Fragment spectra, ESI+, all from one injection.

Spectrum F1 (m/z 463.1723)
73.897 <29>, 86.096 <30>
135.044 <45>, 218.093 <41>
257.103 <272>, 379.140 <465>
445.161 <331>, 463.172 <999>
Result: Neutral losses: H2O to 445.161. Fragments with one fitting formula: 86.096 C5H12N+. No formula scored well. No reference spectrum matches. Observed at 3.5 min.

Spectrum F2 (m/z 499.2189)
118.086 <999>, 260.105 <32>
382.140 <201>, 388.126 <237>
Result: Fragments with one fitting formula: 118.086 C5H12NO2+. Candidate ion formulas, none certain: C25H31N4O7+ (84% of fragment height). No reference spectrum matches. Observed at 3.8 min.

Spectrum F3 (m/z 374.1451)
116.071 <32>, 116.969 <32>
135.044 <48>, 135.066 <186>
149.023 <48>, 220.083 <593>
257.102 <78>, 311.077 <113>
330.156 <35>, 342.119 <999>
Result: Neutral losses: CH4O to 342.119. Fragments with one fitting formula: 135.066 C6H7N4+. Candidate ion formulas, none certain: C17H28NO4S2+ (73% of fragment height). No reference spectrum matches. Observed at 3.1 min.

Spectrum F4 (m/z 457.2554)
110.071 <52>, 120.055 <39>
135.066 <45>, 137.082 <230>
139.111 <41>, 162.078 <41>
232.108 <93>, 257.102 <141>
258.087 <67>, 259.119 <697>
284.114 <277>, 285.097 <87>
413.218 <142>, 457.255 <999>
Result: Fragments with one fitting formula: 139.111 C9H15O+, 137.082 C6H9N4+, 135.066 C6H7N4+, 120.055 C6H6N3+, 110.071 C5H8N3+. Candidate ion formulas, none certain: C23H33N6O4+ (96% of fragment height). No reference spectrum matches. Observed at 3.9 min.

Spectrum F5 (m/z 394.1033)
149.023 <220> C8H5O3+, 162.969 <38>
203.033 <74>, 214.061 <50> C11H8N3O2+
272.066 <999> C13H10N3O4+, 394.098 <187>
Result: Tentative composition C20H16N3O6+. Confidence 0.57. Observed at 3.5 min.

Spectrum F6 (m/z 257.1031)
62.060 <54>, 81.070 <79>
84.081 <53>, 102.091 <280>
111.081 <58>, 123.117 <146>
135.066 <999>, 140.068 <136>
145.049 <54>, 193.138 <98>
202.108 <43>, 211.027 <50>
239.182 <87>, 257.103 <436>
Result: Candidate ion formulas, none certain: C13H13N4O2+ (56% of fragment height). Top candidate: [M+H]+ of C13H12N4O2. If C13H13N4O2+: assigned ions: 135.066 C6H7N4+, 81.070 C6H9+. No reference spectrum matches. Observed at 3.0 min.

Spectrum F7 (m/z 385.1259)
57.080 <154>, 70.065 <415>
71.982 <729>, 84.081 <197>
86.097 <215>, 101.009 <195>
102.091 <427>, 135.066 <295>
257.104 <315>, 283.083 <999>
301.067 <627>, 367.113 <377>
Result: Fragments with one fitting formula: 135.066 C6H7N4+, 102.091 C5H12NO+, 86.097 C5H12N+, 84.081 C5H10N+, 70.065 C4H8N+. Often a marker: 86.097 (leucine or isoleucine immonium), 84.081 (lysine or pipecolate immonium), 70.065 (proline immonium); isomers are possible. No formula scored well. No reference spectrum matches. Observed at 3.1 min.

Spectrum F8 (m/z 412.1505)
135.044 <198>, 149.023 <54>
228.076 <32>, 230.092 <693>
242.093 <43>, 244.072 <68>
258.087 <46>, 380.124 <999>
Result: Neutral losses: CH4O to 380.124. Candidate ion formulas, none certain: C19H24F2N3O3S+ (97% of fragment height); C21H22N3O6+ (94% of fragment height). Top candidate: [M+H]+ of C19H23F2N3O3S. If C19H24F2N3O3S+: assigned ions: 380.124 C18H20F2N3O2S+, 230.092 C12H12N3O2+, 135.044 C8H7O2+. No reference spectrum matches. Observed at 3.7 min.

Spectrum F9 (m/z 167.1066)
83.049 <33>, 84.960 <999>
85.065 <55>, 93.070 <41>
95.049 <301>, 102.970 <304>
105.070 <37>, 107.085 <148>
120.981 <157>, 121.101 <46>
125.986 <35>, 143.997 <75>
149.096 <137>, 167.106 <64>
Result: Tentative composition C10H15O2+. Much of the strong signal is not assigned to this ion. Observed at 3.5 min.

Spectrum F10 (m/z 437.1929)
79.054 <58> C6H7+, 135.066 <75> C6H7N4+
158.154 <25>, 198.184 <20>
205.083 <20> C8H9N6O+, 257.103 <264> C13H13N4O2+
284.110 <20>, 299.007 <34>
327.120 <418> C15H15N6O3+, 335.113 <21> C18H15N4O3+
341.136 <155> C16H17N6O3+ (C6H8O lost), 405.132 <26>
419.183 <26> C22H23N6O3+ (H2O lost), 437.193 <999> C22H25N6O4+ precursor
Result: Tentative composition C22H25N6O4+. Confidence 0.70. Observed at 3.7 min.

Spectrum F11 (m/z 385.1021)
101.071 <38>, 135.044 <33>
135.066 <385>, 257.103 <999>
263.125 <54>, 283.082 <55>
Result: Fragments with one fitting formula: 135.066 C6H7N4+. Candidate ion formulas, none certain: C14H18ClN6O5+ (70% of fragment height). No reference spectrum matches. Observed at 3.2 min.

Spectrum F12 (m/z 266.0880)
167.056 <31>, 234.062 <154> C9H8N5O3+ (CH4O lost)
248.201 <42>, 252.073 <999> C9H10N5O4+ (CH2 lost)
266.088 <179> C10H12N5O4+ precursor
Result: C10H12N5O4+; most likely C10H11N5O4 as [M+H]+. No structure assigned. Confidence 0.89. Observed at 3.0 min.
Possible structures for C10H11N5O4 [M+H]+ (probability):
COC(=O)c1ncn(-c2nc(OC)cc(OC)n2)n1 0.31
COC(=O)c1nn(-c2nc[nH]c(=O)c2OC)cc1N 0.05
other 0.64

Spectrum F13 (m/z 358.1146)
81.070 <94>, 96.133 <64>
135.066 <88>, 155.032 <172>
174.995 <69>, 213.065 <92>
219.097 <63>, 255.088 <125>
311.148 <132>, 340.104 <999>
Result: Neutral losses: H2O to 340.104. Fragments with one fitting formula: 135.066 C6H7N4+. Candidate ion formulas, none certain: C16H16N5O5+ (62% of fragment height). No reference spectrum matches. Observed at 3.6 min.

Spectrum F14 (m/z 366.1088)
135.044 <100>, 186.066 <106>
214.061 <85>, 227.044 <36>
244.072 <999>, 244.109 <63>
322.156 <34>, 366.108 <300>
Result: Candidate ion formulas, none certain: C19H16N3O5+ (85% of fragment height). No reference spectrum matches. Observed at 3.8 min.

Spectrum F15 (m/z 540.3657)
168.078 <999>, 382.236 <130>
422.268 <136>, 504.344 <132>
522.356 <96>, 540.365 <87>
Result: Neutral losses: 2 H2O to 504.344. Candidate ion formulas, none certain: C26H55NO8P+ (85% of fragment height); C31H51NNaO5+ (80% of fragment height). Top candidate: [M+H]+ of C26H54NO8P. If C26H55NO8P+: assigned ions: 522.356 C26H53NO7P+, 504.344 C26H51NO6P+, 422.268 C20H41NO6P+, 382.236 C17H37NO6P+, 168.078 C5H15NO3P+. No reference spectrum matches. Observed at 3.9 min.

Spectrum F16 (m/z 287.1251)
214.061 <40>, 231.087 <999> C11H11N4O2+ (C2H4N2 lost)
256.083 <683> C12H10N5O2+ (CH5N lost), 270.098 <343> C13H12N5O2+ (NH3 lost)
287.125 <526> C13H15N6O2+ precursor
Result: Tentative composition C13H15N6O2+. Confidence 0.66. Observed at 3.2 min.

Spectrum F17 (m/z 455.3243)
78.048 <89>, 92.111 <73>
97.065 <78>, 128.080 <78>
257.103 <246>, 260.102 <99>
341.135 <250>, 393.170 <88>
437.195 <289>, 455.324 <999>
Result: Ion formula C26H44N2NaO3+; adduct and structure open. Another ion of the same compound would help confirm this. Observed at 3.5 min.

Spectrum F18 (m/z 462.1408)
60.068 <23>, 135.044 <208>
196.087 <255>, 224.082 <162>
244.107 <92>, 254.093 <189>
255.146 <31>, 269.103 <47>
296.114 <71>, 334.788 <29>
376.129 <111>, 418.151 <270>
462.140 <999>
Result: Neutral losses: CO2 to 418.151. No formula scored well. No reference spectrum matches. Observed at 3.7 min.

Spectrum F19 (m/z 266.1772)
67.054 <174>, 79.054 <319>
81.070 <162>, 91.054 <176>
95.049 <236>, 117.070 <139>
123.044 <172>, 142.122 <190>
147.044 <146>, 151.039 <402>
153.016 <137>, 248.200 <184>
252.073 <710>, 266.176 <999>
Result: Fragments with one fitting formula: 79.054 C6H7+. No formula scored well. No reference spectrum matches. Observed at 3.1 min.

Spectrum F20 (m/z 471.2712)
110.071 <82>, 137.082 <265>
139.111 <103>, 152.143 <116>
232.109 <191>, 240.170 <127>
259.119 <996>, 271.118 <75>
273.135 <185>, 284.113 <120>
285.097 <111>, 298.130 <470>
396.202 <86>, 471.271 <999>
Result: Candidate ion formulas, none certain: C24H35N6O4+ (94% of fragment height). Top candidate: [M+H]+ of C24H34N6O4. If C24H35N6O4+: assigned ions: 396.202 C21H26N5O3+, 298.130 C15H16N5O2+, 285.097 C14H13N4O3+, 284.113 C14H14N5O2+, 273.135 C14H17N4O2+, 271.118 C14H15N4O2+, 259.119 C13H15N4O2+, 240.170 C12H22N3O2+, 232.109 C12H14N3O2+, 152.143 C10H18N+, 139.111 C9H15O+, 137.082 C6H9N4+, 110.071 C5H8N3+. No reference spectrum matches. Observed at 3.9 min.

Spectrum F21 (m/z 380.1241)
135.044 <141> C8H7O2+, 149.023 <999> C8H5O3+
172.087 <30>, 230.092 <55> C12H12N3O2+
258.087 <83> C13H12N3O3+, 362.114 <143>
380.125 <268> C20H18N3O5+ precursor
Result: C20H18N3O5+; most likely C20H17N3O5 as [M+H]+. No structure assigned. Confidence 0.88. Observed at 3.6 min.
Possible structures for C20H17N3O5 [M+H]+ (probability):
O=C(Nc1ccc2c(c1)C(=O)N1CCCC1C(=O)N2)c1ccc2c(c1)OCO2 0.29
other 0.71

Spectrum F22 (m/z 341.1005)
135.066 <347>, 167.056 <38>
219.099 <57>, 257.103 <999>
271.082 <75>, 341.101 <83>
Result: Fragments with one fitting formula: 135.066 C6H7N4+. Candidate ion formulas, none certain: C13H18N4O5P+ (84% of fragment height). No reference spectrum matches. Observed at 3.0 min.

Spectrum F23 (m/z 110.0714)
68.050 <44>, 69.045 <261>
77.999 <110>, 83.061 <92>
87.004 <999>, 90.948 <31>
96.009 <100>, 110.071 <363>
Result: C5H8N3+; most likely C5H7N3 as [M+H]+. No structure assigned. Much of the strong signal is not assigned to this ion. Observed at 3.1 min.

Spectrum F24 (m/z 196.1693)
55.055 <84> C4H7+, 67.054 <224> C5H7+
79.054 <110> C6H7+, 81.070 <251> C6H9+
83.049 <70> C5H7O+, 91.054 <79> C7H7+
93.070 <106> C7H9+, 95.086 <246> C7H11+
109.101 <76> C8H13+ (C4H9NO lost), 113.964 <262>
119.085 <92> C9H11+ (C3H11NO lost), 131.974 <169>
168.174 <81> C11H22N+ (CO lost), 196.169 <999> C12H22NO+ precursor
Result: Tentative composition C12H22NO+. Confidence 0.78. Observed at 3.3 min.
Possible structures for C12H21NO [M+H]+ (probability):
Cornifronin A, CCCCC(C)C=C(C)C=CC(N)=O 0.10
Calyxamine B, CC(=O)C=C1CC(C)(C)NC(C)(C)C1 0.07
CC12CCC(CC1=CC(N)O)C2(C)C 0.06
other 0.77

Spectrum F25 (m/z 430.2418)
53.957 <58>, 81.070 <81> C6H9+
102.091 <78> C5H12NO+, 115.039 <76> C5H7O3+ from *C(=O)CCC(=O)OC
123.117 <298> C9H15+, 159.065 <302> C7H11O4+ from *CCOC(=O)CCC(=O)OC
183.165 <62>, 216.123 <999> C10H18NO4+
223.159 <67>, 430.242 <260> C21H36NO8+ precursor
Result: Likely COC(=O)CCC(=O)OCCN1C(C)(C)CC(OC(=O)CCC(=O)OC)CC1(C)C (C21H35NO8, [M+H]+). Likely class: Carboxylic acids and derivatives. Confidence 0.76. Observed at 3.2 min.
Possible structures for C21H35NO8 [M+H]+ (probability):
COC(=O)CCC(=O)OCCN1C(C)(C)CC(OC(=O)CCC(=O)OC)CC1(C)C 0.76
other 0.24

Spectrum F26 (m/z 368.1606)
135.044 <999> C8H7O2+, 231.100 <53>
244.107 <40> C13H14N3O2+, 246.124 <169> C13H16N3O2+
368.162 <375> C20H22N3O4+ precursor
Result: C20H22N3O4+; most likely C20H21N3O4 as [M+H]+. No structure assigned. Confidence 0.74. Observed at 3.7 min.

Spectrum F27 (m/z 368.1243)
79.055 <65> C6H7+, 81.070 <42> C6H9+
122.037 <49>, 135.044 <999> C8H7O2+
176.974 <39>, 231.100 <53>
232.108 <76> C12H14N3O2+, 244.108 <564> C13H14N3O2+
246.124 <113>, 298.107 <52> C17H16NO4+ (C2H2N2O lost)
368.122 <158> C19H18N3O5+ precursor
Result: Tentative composition C19H18N3O5+. Another ion of the same compound would help confirm this. Confidence 0.67. Observed at 3.7 min.

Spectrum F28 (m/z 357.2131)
81.070 <92> C6H9+, 99.044 <84> C5H7O2+
115.039 <77> C5H7O3+, 123.117 <184> C9H15+
135.066 <999> C6H7N4+, 143.094 <452>
159.065 <169> C7H11O4+, 202.107 <185> C9H16NO4+
216.123 <326> C10H18NO4+, 219.099 <742>
220.106 <142>, 250.154 <501> C13H20N3O2+
255.087 <73>, 273.098 <678>
Result: Tentative composition C16H29N4O5+. The call may need more than this one scan. Confidence 0.72. Observed at 3.2 min.

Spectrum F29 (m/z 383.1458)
71.061 <22> C3H7N2+, 78.918 <17>
119.966 <20>, 135.067 <18> C6H7N4+
163.061 <300> C7H7N4O+, 186.843 <19>
261.110 <111> C13H15N3O3+•, 285.098 <288> C14H13N4O3+ (C4H6N2O lost)
383.146 <999> C18H19N6O4+ precursor
Result: Tentative composition C18H19N6O4+. Another ion of the same compound would help confirm this. Confidence 0.54. Observed at 3.4 min.

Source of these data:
Source given for the study: environmental samples
Mass spectrometer: Q Exactive
This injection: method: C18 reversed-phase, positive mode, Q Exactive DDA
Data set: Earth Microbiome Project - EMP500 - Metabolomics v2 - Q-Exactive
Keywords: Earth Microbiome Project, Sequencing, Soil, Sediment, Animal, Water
